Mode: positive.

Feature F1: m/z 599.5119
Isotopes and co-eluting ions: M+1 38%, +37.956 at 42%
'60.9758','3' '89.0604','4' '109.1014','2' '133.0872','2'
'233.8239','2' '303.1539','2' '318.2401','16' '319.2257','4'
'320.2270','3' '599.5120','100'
Fragments with one fitting formula: 109.1014 C8H13+, 89.0604 C4H9O2+. Often a marker: 89.0604 (polyethylene glycol unit); isomers are possible. Retention 7.3 min.

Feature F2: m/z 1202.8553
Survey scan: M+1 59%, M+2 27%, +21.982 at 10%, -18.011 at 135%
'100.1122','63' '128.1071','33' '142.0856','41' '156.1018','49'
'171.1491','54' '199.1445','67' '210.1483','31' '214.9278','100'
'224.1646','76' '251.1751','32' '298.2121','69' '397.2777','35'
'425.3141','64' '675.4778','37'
Likely formula C62H111N11O12 ([M+H]+, ion C62H112N11O12+). Class: Peptidomimetics. A better scan would help confirm this. Retention 7.3 min.
Peak assignments: 397.2777 = C15H37N6O6+ | 251.1751 = C12H21N5O+• | 224.1646 = C13H22NO2+ | 210.1483 = C10H18N4O+• | 199.1445 = C10H19N2O2+ | 171.1491 = C9H19N2O+ | 156.1018 = C8H14NO2+ | 128.1071 = C7H14NO+ | 100.1122 = C6H14N+

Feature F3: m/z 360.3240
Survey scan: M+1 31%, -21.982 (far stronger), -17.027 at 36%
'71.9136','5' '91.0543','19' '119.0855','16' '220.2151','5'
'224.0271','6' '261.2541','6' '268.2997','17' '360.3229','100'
Tentatively the lipid FA 22:1 amide (C22H43NO, [M+Na]+). Another ion of the same compound would help confirm this. Retention 7.3 min.
Peak assignments: 360.3229 = C22H43NNaO+ precursor | 268.2997 = C18H38N+ (C4H5NaO lost) | 119.0855 = C9H11+ | 91.0543 = C7H7+

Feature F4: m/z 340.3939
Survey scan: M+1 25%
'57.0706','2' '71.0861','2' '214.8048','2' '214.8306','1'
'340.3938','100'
Ion formula probably C23H50N+. Class: Organonitrogen compounds. Retention 7.2 min.
Peak assignments: 340.3938 = C23H50N+ precursor | 71.0861 = C5H11+ | 57.0706 = C4H9+

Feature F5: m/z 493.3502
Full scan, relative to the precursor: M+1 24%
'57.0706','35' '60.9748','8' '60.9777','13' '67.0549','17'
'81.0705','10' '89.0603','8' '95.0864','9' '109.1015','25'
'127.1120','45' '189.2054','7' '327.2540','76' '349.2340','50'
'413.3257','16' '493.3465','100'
Fragments with one fitting formula: 109.1015 C8H13+, 95.0864 C7H11+, 89.0603 C4H9O2+, 81.0705 C6H9+, 67.0549 C5H7+, 57.0706 C4H9+. Retention 7.2 min.

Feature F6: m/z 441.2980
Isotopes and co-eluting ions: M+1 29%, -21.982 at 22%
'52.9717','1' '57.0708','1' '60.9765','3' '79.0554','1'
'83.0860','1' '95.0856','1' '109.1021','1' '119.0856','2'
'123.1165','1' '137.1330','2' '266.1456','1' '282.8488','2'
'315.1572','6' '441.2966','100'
Ion formula probably C26H42NaO4+. Retention 7.3 min.
Possible structures for C26H42O4 [M+Na]+ (probability): 34% Diisononyl phthalate, CC(C)CCCCCCOC(=O)c1ccccc1C(=O)OCCCCCCC(C)C | 4% bis(2-ethylheptyl) benzene-1,2-dicarboxylate, CCCCCC(CC)COC(=O)c1ccccc1C(=O)OCC(CC)CCCCC | 4% Bis(3,5,5-trimethylhexyl) phthalate, CC(CCOC(=O)c1ccccc1C(=O)OCCC(C)CC(C)(C)C)CC(C)(C)C | 3% bis(2,5-dimethylheptyl) benzene-1,2-dicarboxylate, CCC(C)CCC(C)COC(=O)c1ccccc1C(=O)OCC(C)CCC(C)CC | 55% something else
Peak assignments: 441.2966 = C26H42NaO4+ precursor | 315.1572 = C17H24NaO4+ | 137.1330 = C10H17+ | 123.1165 = C9H15+ | 119.0856 = C9H11+ | 109.1021 = C8H13+ | 95.0856 = C7H11+ | 83.0860 = C6H11+ | 79.0554 = C6H7+ | 57.0708 = C4H9+

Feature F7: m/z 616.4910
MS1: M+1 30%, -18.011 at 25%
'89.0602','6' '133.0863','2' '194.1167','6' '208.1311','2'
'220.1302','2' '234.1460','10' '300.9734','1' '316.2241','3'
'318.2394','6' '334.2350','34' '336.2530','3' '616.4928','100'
Fragments with one fitting formula: 133.0863 C6H13O3+, 89.0602 C4H9O2+. Often a marker: 89.0602 (polyethylene glycol unit); isomers are possible. Retention 7.2 min.

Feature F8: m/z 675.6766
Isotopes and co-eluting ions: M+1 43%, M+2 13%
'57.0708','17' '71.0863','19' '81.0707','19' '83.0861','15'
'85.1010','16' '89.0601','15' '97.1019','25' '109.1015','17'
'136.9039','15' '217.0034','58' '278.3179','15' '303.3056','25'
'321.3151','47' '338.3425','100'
The ion is C44H87N2O2+. A better scan would help confirm this. Retention 7.3 min.
Peak assignments: 338.3425 = C22H44NO+ | 321.3151 = C22H41O+ | 303.3056 = C22H39+ | 109.1015 = C8H13+ | 97.1019 = C7H13+ | 85.1010 = C6H13+ | 83.0861 = C6H11+ | 81.0707 = C6H9+ | 71.0863 = C5H11+ | 57.0708 = C4H9+

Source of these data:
Organism: Mus musculus
Acquired on: Thermo Q Exactive HF-X Orbitrap
Strain: C57BL/6J
Material: liver
Genotype: p53 K316P mutant
Extract: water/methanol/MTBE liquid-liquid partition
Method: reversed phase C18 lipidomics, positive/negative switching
This injection: chromatography: Reversed phase; Acquity BEH C18 (100 x 2.1mm, 1.7um)
Project: p53 K316P mutation results in increased liver triglyceride levels and increased rates of de novo lipogenesis.
